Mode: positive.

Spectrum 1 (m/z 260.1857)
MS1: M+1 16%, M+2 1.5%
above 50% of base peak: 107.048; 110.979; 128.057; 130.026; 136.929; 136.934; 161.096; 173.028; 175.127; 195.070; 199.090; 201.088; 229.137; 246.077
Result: Ion formula probably C13H26NO4+. This spectrum alone may not be enough to confirm it. Much of the strong signal is not assigned to this ion. Observed at 3.3 min. CE 15.

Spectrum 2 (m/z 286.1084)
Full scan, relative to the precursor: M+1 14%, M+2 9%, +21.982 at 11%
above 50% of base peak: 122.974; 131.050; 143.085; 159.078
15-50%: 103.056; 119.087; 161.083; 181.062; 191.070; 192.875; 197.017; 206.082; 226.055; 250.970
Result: Candidate ion formulas, none certain: C13H20NO4S+ 0.15. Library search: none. Observed at 3.3 min. CE 15.

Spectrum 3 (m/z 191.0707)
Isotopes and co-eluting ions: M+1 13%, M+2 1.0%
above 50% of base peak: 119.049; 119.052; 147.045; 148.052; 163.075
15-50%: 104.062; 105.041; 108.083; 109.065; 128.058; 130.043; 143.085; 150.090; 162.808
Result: Ion formula probably C11H11O3+. Much of the strong signal is not assigned to this ion. Observed at 3.3 min. CE 15.

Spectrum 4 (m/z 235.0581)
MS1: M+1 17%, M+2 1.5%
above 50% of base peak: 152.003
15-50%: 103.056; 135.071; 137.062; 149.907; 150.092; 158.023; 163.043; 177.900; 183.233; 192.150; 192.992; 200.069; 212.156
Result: No confident formula. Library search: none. Observed at 3.3 min. CE 15.

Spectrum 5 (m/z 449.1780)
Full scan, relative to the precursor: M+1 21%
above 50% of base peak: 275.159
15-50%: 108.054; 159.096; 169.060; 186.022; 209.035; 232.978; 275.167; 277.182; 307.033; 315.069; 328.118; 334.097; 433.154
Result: The ion is C21H30NaO9+. A better scan would help confirm this. Much of the strong signal is not assigned to this ion. Observed at 3.3 min. CE 15.

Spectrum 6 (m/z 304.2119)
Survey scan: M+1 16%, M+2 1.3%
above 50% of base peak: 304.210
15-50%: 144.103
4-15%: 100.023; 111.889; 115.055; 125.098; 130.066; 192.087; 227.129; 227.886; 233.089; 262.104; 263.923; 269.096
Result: Fragments with one fitting formula: 130.066 C9H8N+, 115.055 C9H7+. No confident formula. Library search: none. Observed at 3.4 min. CE 15.

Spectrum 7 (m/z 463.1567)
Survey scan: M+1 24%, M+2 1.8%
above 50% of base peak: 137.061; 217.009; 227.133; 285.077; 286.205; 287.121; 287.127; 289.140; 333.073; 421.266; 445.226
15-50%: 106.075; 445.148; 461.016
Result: The ion is C21H28NaO10+. A better scan would help confirm this. Observed at 3.4 min. CE 15.

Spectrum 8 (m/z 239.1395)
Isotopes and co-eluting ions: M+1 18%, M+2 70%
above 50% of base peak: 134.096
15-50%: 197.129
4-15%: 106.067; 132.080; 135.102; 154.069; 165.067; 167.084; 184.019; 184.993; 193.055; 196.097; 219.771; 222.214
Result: Likely formula C12H18N2O3 ([M+H]+, ion C12H19N2O3+). Class: Carboxylic acids and derivatives. A better scan would help confirm this. Observed at 3.4 min. CE 15.
Structure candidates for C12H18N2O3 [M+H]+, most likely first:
  19% CC(=O)NC(CCCCn1cccc1)C(=O)O (in silico)
  81% other
Assigned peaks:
  m/z 132.080 C9H10N+
  m/z 134.096 C9H12N+
  m/z 165.067 C8H9N2O2+
  m/z 196.097 C10H14NO3+
  m/z 197.129 C10H17N2O2+

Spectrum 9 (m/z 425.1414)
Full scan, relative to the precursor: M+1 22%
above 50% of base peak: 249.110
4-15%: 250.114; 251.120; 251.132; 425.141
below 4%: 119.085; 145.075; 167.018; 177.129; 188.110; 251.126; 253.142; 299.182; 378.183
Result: Precursor loses C6H8O6 to 249.110. Candidate ion formulas, none certain: C16H29N2O7S2+ 0.11. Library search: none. Observed at 3.4 min. CE 15.

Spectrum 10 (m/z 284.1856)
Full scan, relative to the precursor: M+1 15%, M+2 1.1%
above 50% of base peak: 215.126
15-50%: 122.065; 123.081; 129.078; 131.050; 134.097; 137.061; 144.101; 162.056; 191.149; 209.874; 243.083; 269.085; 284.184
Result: Ion formula probably C15H26NO4+. A better scan would help confirm this. Much of the strong signal is not assigned to this ion. Observed at 3.4 min. CE 15.

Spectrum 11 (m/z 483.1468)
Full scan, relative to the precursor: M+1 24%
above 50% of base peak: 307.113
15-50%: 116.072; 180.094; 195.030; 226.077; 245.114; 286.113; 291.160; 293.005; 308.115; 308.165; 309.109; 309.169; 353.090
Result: Ion formula probably C20H28NaO12+. A better scan would help confirm this. Observed at 3.5 min. CE 15.
Assigned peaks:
  m/z 195.030 C9H7O5+
  m/z 245.114 C13H18NaO3+
  m/z 291.160 C17H23O4+
  m/z 307.113 C14H20NaO6+
  m/z 353.090 C16H17O9+

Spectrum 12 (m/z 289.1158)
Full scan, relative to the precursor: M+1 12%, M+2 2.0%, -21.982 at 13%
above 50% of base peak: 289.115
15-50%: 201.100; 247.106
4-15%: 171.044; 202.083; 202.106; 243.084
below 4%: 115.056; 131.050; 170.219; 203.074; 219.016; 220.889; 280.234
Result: Precursor loses C2H2O to 247.106. Fragments with one fitting formula: 115.056 C9H7+. No confident formula. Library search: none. Observed at 3.5 min. CE 15.

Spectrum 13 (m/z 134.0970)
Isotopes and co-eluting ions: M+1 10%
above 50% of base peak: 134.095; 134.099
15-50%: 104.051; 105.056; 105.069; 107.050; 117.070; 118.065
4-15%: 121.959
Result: Ion formula probably C9H12N+. Observed at 3.5 min. CE 15.
Structure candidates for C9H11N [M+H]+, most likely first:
  8% 4-methyl-4,5-dihydro-3H-indole, CC1CC=CC2=C1CC=N2
  6% (2-propylcyclopenta-2,4-dien-1-ylidene)methanimine, CCCC1=CC=CC1=C=N
  5% Tetrahydroisoquinoline, c1ccc2c(c1)CCNC2
  3% 2,4,6-trimethyl-1-azacyclohepta-2,4,6,7-tetraene, CC1=C=NC(C)=CC(C)=C1
  78% other
Assigned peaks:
  m/z 105.069 C8H9+
  m/z 117.070 C9H9+
  m/z 118.065 C8H8N+

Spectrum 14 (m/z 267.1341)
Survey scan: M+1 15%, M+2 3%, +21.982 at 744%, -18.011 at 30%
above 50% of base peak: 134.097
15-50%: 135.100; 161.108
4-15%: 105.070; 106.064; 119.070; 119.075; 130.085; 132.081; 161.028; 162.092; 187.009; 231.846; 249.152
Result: Ion formula probably C13H19N2O4+. Observed at 3.5 min. CE 15.
Structure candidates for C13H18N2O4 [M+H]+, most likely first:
  32% 2-[[4-(dimethylamino)phenyl]methylamino]butanedioic acid, CN(C)c1ccc(CNC(CC(=O)O)C(=O)O)cc1
  68% other
Assigned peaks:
  m/z 105.070 C8H9+
  m/z 106.064 C7H8N+
  m/z 119.070 C5H11O3+
  m/z 130.085 C6H12NO2+
  m/z 132.081 C9H10N+
  m/z 134.097 C9H12N+
  m/z 161.108 C10H13N2+
  m/z 162.092 C10H12NO+

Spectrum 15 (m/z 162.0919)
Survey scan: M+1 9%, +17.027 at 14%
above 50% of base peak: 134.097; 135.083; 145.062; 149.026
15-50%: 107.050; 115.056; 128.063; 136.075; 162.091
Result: Ion formula probably C10H12NO+. Observed at 3.5 min. CE 15.

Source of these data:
Acquired on: Waters SYNAPT G2-S
